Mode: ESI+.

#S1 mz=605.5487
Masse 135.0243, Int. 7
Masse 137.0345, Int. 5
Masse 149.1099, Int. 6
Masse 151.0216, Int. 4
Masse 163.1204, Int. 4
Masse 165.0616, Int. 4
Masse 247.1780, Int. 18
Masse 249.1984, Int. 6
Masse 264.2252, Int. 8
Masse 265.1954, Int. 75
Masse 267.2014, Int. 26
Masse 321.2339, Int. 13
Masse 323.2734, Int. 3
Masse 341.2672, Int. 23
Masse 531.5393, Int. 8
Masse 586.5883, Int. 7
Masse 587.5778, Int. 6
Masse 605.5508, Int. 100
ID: Ion formula C39H73O4+; adduct and structure open. A better scan would help confirm this. RT = 24.1 min

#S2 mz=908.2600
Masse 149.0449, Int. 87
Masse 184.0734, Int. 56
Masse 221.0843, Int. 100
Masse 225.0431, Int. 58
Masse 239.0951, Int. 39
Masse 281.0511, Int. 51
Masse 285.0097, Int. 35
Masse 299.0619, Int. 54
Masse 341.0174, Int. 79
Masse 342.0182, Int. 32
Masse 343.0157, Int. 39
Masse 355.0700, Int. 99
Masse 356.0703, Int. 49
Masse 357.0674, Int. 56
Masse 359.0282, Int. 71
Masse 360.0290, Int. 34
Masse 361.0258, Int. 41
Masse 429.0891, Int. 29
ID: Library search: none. Formula: undetermined. Small ions: 149.0449 C5H9O5+. RT = 24.0 min

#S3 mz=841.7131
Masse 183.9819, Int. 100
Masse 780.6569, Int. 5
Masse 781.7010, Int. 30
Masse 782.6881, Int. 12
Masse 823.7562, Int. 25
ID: Best ion formula, uncertain: C49H98N2O6P+. A better scan would help confirm this. Some main peaks are unassigned, so the spectrum may be mixed. RT = 24.2 min

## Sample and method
Instrument: LTQ Velos ETD
Study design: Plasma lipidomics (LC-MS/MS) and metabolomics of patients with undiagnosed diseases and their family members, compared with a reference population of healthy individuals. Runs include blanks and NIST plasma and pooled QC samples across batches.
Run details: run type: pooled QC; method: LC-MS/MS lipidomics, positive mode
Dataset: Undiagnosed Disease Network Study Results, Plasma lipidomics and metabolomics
